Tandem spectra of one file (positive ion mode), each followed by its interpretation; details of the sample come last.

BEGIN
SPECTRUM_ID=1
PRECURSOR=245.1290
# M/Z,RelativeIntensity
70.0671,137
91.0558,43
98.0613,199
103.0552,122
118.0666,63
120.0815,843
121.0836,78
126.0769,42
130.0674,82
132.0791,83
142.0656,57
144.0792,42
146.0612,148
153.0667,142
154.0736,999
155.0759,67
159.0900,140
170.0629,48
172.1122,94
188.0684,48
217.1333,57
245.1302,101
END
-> Likely cyclo(L-Phe-D-Pro), O=C1NC(Cc2ccccc2)C(=O)N2CCCC12 or a close isomer (C14H16N2O2, [M+H]+). Class: Carboxylic acids and derivatives. Retention 220 s.
Assigned peaks: m/z 245.1302 precursor; m/z 217.1333 C13H17N2O+; m/z 172.1122 C12H14N+; m/z 154.0736 C7H10N2O2+•; m/z 153.0667 C7H9N2O2+; m/z 146.0612 C9H8NO+; m/z 142.0656 C10H8N+; m/z 120.0815 C8H10N+; m/z 103.0552 C8H7+
Structure candidates for C14H16N2O2 [M+H]+, most likely first: cyclo(L-Phe-D-Pro), O=C1NC(Cc2ccccc2)C(=O)N2CCCC12: 0.85; 3-benzyl-6-propan-2-ylidenepiperazine-2,5-dione, CC(C)=C1NC(=O)C(Cc2ccccc2)NC1=O: 0.03; not listed: 0.12

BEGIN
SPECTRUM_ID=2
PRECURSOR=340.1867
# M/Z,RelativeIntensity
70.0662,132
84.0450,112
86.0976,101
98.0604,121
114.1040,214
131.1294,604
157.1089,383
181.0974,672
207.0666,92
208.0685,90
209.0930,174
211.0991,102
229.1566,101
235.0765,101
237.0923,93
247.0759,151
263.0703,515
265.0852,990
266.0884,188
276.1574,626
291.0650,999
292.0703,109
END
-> Small ions: 131.1294 C5H15N4+, 98.0604 C5H8NO+, 84.0450 C4H6NO+. Formula: undetermined. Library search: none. Retention 199 s.

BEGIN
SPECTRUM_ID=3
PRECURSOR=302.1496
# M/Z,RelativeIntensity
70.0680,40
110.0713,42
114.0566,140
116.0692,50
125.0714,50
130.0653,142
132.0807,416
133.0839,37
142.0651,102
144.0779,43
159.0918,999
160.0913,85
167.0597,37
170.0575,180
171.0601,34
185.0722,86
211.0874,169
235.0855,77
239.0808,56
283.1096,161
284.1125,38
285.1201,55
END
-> Tentatively trp-pro, NC(Cc1c[nH]c2ccccc12)C(=O)N1CCCC1C(=O)O or a related isomer (C16H19N3O3, [M+H]+). Class: Carboxylic acids and derivatives. Retention 197 s.
Assigned peaks: m/z 239.0808 C14H11N2O2+; m/z 211.0874 C13H11N2O+; m/z 185.0722 C11H9N2O+; m/z 159.0918 C10H11N2+; m/z 144.0779 C5H10N3O2+; m/z 142.0651 C10H8N+; m/z 132.0807 C9H10N+; m/z 130.0653 C9H8N+; m/z 125.0714 C6H9N2O+; m/z 110.0713 C5H8N3+
Structure candidates for C16H19N3O3 [M+H]+, most likely first: trp-pro, NC(Cc1c[nH]c2ccccc12)C(=O)N1CCCC1C(=O)O: 0.67; not listed: 0.33

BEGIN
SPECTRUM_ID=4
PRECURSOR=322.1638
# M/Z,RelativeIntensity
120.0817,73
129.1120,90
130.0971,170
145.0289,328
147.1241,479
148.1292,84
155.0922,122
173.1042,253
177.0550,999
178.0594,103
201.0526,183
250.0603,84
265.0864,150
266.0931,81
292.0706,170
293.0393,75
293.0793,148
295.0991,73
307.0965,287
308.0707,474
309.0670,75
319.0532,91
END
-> Small ions: 155.0922 C6H11N4O+, 147.1241 C5H15N4O+, 130.0971 C5H12N3O+, 120.0817 C8H10N+. Formula: undetermined. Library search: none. Retention 201 s.

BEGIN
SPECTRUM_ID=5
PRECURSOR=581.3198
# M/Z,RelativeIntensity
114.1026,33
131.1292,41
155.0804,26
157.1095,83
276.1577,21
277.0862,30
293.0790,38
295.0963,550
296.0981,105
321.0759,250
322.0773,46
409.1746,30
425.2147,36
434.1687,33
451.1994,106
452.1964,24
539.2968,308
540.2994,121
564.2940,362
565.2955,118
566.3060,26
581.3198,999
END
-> Tentatively Hordatine B, COc1cc(C=CC(=O)NCCCCNC(=N)N)cc2c1OC(c1ccc(O)cc1)C2C(=O)NCCCCNC(=N)N or a related isomer (C29H40N8O5, [M+H]+). Class: 2-arylbenzofuran flavonoids. Retention 211 s.
Assigned peaks: m/z 581.3198 precursor; m/z 564.2940 C29H38N7O5+; m/z 539.2968 C28H39N6O5+; m/z 451.1994 C24H27N4O5+; m/z 321.0759 C19H13O5+; m/z 295.0963 C18H15O4+; m/z 293.0790 C14H9N6O2+; m/z 277.0862 C18H13O3+; m/z 157.1095 C6H13N4O+; m/z 131.1292 C5H15N4+; m/z 114.1026 C5H12N3+
Structure candidates for C29H40N8O5 [M+H]+, most likely first: Hordatine B, COc1cc(C=CC(=O)NCCCCNC(=N)N)cc2c1OC(c1ccc(O)cc1)C2C(=O)NCCCCNC(=N)N: 0.40; COc1cc(C2Oc3ccc(C=CC(=O)NCCCCNC(=N)N)cc3C2C(=O)NCCCCNC(=N)N)ccc1O (in silico): 0.08; not listed: 0.52

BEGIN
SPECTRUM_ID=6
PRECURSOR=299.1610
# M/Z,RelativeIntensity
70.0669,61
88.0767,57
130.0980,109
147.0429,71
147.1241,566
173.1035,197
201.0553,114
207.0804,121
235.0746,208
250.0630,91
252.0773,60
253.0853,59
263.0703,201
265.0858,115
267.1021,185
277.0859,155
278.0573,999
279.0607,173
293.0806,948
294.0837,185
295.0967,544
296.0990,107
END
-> Small ions: 147.1241 C5H15N4O+, 88.0767 C4H10NO+. Formula: undetermined. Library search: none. Retention 205 s.

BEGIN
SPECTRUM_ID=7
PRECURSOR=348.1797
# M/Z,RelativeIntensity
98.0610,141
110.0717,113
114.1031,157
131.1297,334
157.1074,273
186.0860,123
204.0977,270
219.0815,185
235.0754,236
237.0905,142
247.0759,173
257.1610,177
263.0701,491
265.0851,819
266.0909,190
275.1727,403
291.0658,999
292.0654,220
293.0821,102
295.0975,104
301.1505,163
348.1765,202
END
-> Small ions: 131.1297 C5H15N4+, 98.0610 C5H8NO+. Formula: undetermined. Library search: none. Retention 207 s.

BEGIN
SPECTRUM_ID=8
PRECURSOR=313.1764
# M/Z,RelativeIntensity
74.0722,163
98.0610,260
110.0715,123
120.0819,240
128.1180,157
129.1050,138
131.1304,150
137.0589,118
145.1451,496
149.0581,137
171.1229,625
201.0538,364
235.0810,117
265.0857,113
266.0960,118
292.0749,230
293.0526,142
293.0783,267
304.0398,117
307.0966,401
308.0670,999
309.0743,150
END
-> Small ions: 145.1451 C6H17N4+, 128.1180 C6H14N3+, 120.0819 C8H10N+, 98.0610 C5H8NO+, 74.0722 C2H8N3+. Often a marker: 120.0819 (phenylalanine immonium); isomers are possible. Formula: undetermined. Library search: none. Retention 217 s.

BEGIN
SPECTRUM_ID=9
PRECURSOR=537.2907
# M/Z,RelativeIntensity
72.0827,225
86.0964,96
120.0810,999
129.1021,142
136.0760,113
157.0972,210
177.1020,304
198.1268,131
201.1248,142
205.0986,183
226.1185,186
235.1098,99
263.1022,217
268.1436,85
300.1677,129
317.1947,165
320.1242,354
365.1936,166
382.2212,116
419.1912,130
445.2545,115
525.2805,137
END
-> Small ions: 136.0760 C8H10NO+, 120.0810 C8H10N+, 86.0964 C5H12N+. Often a marker: 120.0810 (phenylalanine immonium); isomers are possible. Formula: undetermined. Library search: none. Retention 226 s.

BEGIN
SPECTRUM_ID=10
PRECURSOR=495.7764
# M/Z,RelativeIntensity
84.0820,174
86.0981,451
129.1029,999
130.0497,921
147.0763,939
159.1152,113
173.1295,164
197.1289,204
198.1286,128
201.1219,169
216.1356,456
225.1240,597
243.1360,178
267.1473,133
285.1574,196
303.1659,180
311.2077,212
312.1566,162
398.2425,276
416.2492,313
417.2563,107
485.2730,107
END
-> Small ions: 147.0763 C5H11N2O3+, 130.0497 C5H8NO3+, 129.1029 C6H13N2O+. Formula: undetermined. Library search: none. Retention 224 s.

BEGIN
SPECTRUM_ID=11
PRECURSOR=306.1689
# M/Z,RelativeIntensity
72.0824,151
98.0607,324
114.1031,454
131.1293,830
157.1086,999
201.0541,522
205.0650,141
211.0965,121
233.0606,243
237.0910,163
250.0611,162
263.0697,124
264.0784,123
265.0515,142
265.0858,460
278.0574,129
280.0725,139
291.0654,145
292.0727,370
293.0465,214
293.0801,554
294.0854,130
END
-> Small ions: 131.1293 C5H15N4+, 98.0607 C5H8NO+. Formula: undetermined. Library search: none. Retention 215 s.

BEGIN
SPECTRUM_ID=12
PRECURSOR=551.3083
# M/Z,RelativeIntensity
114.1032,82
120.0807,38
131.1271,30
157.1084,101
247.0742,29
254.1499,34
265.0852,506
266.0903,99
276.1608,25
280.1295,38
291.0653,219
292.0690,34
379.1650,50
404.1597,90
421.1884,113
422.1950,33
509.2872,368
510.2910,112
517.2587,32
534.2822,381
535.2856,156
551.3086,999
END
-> [M+H]+ of C28H38N8O4; best candidate, uncertain: Hordatine A, NC(N)=NCCCCNC(=O)C=Cc1ccc2c(c1)C(C(=O)NCCCCN=C(N)N)C(c1ccc(O)cc1)O2. Class: 2-arylbenzofuran flavonoids. Retention 210 s.
Assigned peaks: m/z 551.3086 precursor; m/z 534.2822 C28H36N7O4+; m/z 509.2872 C27H37N6O4+; m/z 422.1950 C21H24N7O3+; m/z 421.1884 C23H25N4O4+; m/z 291.0653 C18H11O4+; m/z 276.1608 C16H22NO3+; m/z 254.1499 C12H20N3O3+; m/z 247.0742 C13H7N6+; m/z 157.1084 C6H13N4O+; m/z 120.0807 C8H10N+; m/z 114.1032 C5H12N3+
Structure candidates for C28H38N8O4 [M+H]+, most likely first: Hordatine A, NC(N)=NCCCCNC(=O)C=Cc1ccc2c(c1)C(C(=O)NCCCCN=C(N)N)C(c1ccc(O)cc1)O2: 0.66; NNC=NCCCCNC(=O)C=Cc1ccc2c(c1)C(C(=O)NCCCCN=CNN)C(c1ccc(O)cc1)O2: 0.04; not listed: 0.30

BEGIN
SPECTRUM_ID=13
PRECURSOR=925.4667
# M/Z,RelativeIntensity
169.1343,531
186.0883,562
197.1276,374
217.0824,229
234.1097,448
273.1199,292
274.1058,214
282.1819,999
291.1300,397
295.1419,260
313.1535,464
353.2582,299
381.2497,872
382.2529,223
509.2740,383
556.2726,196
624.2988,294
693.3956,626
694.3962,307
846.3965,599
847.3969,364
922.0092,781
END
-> Small ions: 169.1343 C9H17N2O+. Formula: undetermined. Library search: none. Retention 226 s.

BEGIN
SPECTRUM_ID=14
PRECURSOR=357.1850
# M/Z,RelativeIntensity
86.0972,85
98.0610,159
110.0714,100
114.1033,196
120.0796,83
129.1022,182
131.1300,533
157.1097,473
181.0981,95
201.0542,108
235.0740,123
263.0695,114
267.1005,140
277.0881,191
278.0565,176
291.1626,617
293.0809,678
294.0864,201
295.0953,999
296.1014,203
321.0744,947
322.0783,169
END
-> Small ions: 131.1300 C5H15N4+, 110.0714 C5H8N3+, 98.0610 C5H8NO+, 86.0972 C5H12N+. Formula: undetermined. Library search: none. Retention 199 s.

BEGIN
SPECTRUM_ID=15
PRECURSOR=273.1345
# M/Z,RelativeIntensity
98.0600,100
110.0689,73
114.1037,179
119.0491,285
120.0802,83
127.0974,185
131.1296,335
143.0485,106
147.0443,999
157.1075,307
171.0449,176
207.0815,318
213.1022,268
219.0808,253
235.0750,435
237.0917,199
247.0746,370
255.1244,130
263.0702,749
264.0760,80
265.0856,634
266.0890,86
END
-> Reads as metal adduct ion. Retention 201 s.

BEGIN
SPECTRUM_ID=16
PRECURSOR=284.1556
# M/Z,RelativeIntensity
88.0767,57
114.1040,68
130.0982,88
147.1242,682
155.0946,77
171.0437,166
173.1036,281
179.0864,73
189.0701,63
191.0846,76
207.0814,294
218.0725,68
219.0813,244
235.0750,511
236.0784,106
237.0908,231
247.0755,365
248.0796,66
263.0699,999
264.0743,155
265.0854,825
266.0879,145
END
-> Small ions: 147.1242 C5H15N4O+. Formula: undetermined. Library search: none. Retention 205 s.

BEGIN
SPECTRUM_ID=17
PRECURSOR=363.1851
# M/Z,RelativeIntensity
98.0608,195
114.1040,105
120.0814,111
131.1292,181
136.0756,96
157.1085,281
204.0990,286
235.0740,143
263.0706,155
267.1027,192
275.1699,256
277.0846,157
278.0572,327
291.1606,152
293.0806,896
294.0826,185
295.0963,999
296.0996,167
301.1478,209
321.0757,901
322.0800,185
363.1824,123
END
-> Small ions: 157.1085 C6H13N4O+, 131.1292 C5H15N4+, 120.0814 C8H10N+, 98.0608 C5H8NO+. Formula: undetermined. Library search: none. Retention 207 s.

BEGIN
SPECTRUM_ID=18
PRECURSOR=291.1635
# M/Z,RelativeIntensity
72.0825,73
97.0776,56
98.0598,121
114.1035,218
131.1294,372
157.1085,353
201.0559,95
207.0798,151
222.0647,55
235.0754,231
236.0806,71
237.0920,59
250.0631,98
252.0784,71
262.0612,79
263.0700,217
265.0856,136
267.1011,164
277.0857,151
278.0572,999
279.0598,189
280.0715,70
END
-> Small ions: 131.1294 C5H15N4+. Formula: undetermined. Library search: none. Retention 199 s.

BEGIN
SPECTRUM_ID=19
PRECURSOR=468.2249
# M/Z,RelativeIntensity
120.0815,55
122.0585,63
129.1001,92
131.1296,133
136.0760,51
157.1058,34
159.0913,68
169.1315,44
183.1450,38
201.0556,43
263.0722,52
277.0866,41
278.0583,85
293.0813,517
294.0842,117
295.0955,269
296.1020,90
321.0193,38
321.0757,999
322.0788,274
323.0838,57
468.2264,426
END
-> Small ions: 159.0913 C10H11N2+, 136.0760 C8H10NO+, 131.1296 C5H15N4+, 120.0815 C8H10N+. Formula: undetermined. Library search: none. Retention 223 s.

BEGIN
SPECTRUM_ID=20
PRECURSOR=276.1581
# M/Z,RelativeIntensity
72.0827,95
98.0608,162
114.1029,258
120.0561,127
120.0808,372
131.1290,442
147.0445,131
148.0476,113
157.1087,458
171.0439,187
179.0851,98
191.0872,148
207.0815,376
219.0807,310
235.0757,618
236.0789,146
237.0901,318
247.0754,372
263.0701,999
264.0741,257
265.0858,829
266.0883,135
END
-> Small ions: 131.1290 C5H15N4+, 120.0808 C8H10N+, 98.0608 C5H8NO+. Often a marker: 120.0808 (phenylalanine immonium); isomers are possible. Formula: undetermined. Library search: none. Retention 200 s.

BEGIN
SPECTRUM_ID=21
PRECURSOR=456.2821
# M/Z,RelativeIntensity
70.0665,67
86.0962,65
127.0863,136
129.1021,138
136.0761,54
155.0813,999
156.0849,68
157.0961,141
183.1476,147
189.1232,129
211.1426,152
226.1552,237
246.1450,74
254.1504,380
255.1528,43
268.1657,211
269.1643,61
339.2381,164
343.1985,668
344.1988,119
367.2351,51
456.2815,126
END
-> Tentative composition C21H38N5O6+. Retention 199 s.
Assigned peaks: m/z 456.2815 precursor; m/z 367.2351 C18H31N4O4+; m/z 344.1988 C19H26N3O3+; m/z 343.1985 C15H27N4O5+; m/z 339.2381 C17H31N4O3+; m/z 268.1657 C13H22N3O3+; m/z 254.1504 C12H20N3O3+; m/z 246.1450 C10H20N3O4+; m/z 226.1552 C11H20N3O2+; m/z 211.1426 C9H17N5O+•; m/z 189.1232 C8H17N2O3+; m/z 155.0813 C7H11N2O2+; m/z 136.0761 C8H10NO+; m/z 129.1021 C6H13N2O+; m/z 127.0863 C6H11N2O+; m/z 86.0962 C5H12N+
Structure candidates for C21H37N5O6 [M+H]+, most likely first: CC(C)CC(NC(=O)CNC(=O)C(CC(C)C)NC(=O)C1CCCN1C(=O)CN)C(=O)O: 0.10; CCC(C)C(NC(=O)C(C)NC(=O)C(NC(=O)CNC(=O)C1CCCN1)C(C)C)C(=O)O (in silico): 0.06; not listed: 0.84

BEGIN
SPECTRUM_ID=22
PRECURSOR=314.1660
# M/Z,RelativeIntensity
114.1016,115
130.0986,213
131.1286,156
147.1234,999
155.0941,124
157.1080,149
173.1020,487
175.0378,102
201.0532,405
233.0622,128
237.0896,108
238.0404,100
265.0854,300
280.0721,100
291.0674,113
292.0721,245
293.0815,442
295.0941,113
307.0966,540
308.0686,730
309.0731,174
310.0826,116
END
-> Small ions: 157.1080 C6H13N4O+, 147.1234 C5H15N4O+, 131.1286 C5H15N4+. Formula: undetermined. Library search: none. Retention 208 s.

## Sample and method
Source given for the study: food fermentation metagenome
Instrument: maXis
Preparation in this study: Standard ethanol extraction; C18 reversed-phase UHPLC, Bruker maXis Impact QTOF, positive polarity LC-MS/MS.
Method: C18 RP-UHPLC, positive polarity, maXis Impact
Extract: ethanol
Food category: Yeast
Material: European Ale Yeast
Title: GFOP - Food - Plate18 fermentedLQ
Keywords: Global FoodOmics, GFOP, food, fermented, liquid, beverage
